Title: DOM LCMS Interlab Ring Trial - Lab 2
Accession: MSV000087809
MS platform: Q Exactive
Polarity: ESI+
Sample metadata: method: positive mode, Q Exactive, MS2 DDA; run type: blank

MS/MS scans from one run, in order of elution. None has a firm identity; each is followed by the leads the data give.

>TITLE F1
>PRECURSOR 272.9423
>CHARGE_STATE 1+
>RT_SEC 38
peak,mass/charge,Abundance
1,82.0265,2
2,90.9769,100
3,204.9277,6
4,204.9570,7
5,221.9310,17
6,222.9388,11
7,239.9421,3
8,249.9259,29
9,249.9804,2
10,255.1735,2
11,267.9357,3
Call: Likely inorganic or metal-containing ion. Estimated probability 0.80.

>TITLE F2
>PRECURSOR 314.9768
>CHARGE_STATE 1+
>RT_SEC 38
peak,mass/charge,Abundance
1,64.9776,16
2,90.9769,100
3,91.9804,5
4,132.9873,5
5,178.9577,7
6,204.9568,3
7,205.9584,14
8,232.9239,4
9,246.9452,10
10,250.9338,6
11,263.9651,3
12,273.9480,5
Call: Likely inorganic or metal-containing ion. Estimated probability 0.65.

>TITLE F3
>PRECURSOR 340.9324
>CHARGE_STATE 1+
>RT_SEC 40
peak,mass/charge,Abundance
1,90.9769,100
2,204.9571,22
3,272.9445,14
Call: Likely inorganic or metal-containing ion. Estimated probability 0.80.
